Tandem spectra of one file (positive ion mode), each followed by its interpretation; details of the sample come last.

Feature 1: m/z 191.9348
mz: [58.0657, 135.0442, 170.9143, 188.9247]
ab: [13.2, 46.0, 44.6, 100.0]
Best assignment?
Reads as inorganic or metal-containing ion. A better scan would help confirm this. Retention 0.4 min.

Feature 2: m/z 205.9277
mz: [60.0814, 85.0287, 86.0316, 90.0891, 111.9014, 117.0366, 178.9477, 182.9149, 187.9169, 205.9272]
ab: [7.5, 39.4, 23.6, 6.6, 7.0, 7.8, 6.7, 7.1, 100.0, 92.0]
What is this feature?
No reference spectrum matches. No confident formula. Losses from the precursor: H2O to 187.9169. Retention 0.5 min.

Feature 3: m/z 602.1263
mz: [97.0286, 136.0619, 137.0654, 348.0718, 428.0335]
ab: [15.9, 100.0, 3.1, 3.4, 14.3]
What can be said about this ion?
Tentatively CCCOC1OC(COP(=O)(O)OP(=O)(O)OCC2OC(n3cnc4c(N)ncnc43)C(O)C2O)C(O)C1O or a related isomer (C18H29N5O14P2, [M+H]+). Class: Purine nucleotides. Retention 0.5 min.
Structure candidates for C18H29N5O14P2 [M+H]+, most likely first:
- CC(C)OC1OC(COP(=O)(O)OP(=O)(O)OCC2OC(n3cnc4c(N)ncnc43)C(O)C2O)C(O)C1O: 13%
- CCCOC1OC(COP(=O)(O)OP(=O)(O)OCC2OC(n3cnc4c(N)ncnc43)C(O)C2O)C(O)C1O: 4%
- not listed: 83%

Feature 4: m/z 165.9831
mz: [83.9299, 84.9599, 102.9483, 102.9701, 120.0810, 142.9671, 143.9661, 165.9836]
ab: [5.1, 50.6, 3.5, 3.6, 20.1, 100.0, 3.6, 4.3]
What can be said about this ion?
Reads as inorganic or metal-containing ion. Retention 0.8 min.

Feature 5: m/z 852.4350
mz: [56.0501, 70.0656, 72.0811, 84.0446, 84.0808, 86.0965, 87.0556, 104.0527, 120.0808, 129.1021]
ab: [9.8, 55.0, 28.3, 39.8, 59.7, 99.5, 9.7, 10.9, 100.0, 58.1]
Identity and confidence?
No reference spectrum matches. No confident formula. Retention 4.2 min.

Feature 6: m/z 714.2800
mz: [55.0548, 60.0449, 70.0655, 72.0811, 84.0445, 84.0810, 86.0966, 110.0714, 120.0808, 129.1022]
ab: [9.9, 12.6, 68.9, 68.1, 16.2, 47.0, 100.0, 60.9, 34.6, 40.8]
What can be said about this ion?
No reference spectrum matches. No confident formula. Retention 4.4 min.

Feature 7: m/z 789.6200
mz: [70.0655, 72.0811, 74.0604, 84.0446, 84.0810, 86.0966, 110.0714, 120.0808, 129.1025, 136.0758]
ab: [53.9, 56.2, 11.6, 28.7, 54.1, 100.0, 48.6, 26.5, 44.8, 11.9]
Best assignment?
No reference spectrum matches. No confident formula. Retention 4.4 min.

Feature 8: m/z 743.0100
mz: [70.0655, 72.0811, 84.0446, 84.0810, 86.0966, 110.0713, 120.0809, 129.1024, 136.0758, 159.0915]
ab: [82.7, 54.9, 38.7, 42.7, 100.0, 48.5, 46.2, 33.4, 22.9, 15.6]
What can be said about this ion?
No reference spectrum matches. No confident formula. Retention 4.6 min.

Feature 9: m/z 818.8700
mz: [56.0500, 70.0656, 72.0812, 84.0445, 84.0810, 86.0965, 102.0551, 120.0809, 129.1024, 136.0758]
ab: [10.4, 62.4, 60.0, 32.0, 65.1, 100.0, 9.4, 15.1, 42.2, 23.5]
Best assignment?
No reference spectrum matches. No confident formula. Retention 4.6 min.

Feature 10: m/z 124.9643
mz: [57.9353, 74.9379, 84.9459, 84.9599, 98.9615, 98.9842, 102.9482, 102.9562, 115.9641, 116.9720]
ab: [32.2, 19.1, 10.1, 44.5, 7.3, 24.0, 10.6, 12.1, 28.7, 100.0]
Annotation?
Reads as inorganic or metal-containing ion. Retention 6.2 min.

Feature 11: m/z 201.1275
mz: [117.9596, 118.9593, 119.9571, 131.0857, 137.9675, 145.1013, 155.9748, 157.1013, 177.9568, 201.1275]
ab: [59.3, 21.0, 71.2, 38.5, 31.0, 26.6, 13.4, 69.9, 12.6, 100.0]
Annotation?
Composition C14H17O+; not identified further. Retention 6.6 min.

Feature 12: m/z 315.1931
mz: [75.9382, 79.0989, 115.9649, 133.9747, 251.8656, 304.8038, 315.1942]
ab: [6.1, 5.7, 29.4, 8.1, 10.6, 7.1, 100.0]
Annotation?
Composition C18H28NaO3+; not identified further. Another ion of the same compound would help confirm this. Retention 6.9 min.

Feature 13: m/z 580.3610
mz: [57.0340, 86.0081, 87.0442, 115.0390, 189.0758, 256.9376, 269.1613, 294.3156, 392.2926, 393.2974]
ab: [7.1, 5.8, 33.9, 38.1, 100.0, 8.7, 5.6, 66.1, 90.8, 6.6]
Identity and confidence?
Ion formula probably C28H55NO9P+. Retention 7.1 min.

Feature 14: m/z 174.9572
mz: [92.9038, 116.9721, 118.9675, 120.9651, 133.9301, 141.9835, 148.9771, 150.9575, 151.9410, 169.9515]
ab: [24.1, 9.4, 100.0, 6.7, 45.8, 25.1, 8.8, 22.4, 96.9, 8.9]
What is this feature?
Reads as inorganic or metal-containing ion. Retention 7.1 min.

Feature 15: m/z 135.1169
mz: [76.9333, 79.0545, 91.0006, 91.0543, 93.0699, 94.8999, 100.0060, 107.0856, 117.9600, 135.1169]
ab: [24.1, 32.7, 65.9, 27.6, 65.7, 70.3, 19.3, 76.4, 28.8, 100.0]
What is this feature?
Composition C10H15+; not identified further. Retention 7.4 min.

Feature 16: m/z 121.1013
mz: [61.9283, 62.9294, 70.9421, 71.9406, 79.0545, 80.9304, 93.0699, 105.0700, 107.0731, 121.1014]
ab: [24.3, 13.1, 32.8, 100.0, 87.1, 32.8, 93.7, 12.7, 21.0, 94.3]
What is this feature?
Composition C9H13+; not identified further. May be an in-source fragment. Retention 7.4 min.

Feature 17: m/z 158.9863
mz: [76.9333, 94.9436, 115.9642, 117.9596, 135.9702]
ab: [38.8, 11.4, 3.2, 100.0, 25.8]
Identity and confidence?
Reads as inorganic or metal-containing ion. Retention 7.5 min.

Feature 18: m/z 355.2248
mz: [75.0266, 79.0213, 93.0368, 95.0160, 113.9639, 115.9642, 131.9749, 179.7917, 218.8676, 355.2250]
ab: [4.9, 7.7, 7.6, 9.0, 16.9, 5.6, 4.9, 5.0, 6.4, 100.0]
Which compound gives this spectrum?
Ion formula probably C21H32NaO3+. Another ion of the same compound would help confirm this. Retention 7.5 min.

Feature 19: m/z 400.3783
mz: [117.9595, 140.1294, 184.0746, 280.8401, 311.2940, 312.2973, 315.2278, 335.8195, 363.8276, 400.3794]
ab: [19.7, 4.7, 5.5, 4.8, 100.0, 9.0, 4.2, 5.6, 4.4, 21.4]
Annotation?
Ion formula probably C24H50NO3+. A better scan would help confirm this. Retention 7.6 min.

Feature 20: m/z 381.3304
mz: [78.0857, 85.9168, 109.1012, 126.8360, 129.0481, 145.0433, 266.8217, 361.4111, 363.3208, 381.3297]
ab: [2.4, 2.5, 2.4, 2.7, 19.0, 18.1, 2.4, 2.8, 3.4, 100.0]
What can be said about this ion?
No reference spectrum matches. No confident formula. Losses from the precursor: H2O to 363.3208. Retention 7.8 min.

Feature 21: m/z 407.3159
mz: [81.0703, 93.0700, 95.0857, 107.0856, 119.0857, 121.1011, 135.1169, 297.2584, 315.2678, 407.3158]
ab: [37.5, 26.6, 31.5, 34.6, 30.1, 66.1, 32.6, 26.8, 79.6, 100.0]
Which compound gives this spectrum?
Ion C25H43O4+, likely [M+H]+ of C25H42O4; structure open. Retention 7.9 min.

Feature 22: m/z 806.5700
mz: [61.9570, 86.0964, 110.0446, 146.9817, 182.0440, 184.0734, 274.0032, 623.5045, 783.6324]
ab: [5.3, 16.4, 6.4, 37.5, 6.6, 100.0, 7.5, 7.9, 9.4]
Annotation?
Ion formula probably C44H82NNaO8P+. Retention 8.3 min.

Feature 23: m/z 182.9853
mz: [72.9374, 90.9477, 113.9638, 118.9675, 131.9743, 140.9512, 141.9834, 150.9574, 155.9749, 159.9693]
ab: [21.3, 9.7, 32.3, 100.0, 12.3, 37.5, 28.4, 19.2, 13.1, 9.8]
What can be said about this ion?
Reads as inorganic or metal-containing ion. Retention 12.0 min.

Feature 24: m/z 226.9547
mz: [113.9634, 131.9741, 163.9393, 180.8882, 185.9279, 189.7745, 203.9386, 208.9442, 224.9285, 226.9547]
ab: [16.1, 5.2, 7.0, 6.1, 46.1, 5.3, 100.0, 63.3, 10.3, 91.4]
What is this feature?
Reads as inorganic or metal-containing ion. Retention 12.2 min.

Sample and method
Organism: Mus musculus
MS platform: Q Exactive
Run details: extract: methanol-water (1:1); method: C18 reverse phase, positive ESI, Q Exactive; material: uterus; sex: female
Project: ABX 3D Mouse Plates 17-21
Accession: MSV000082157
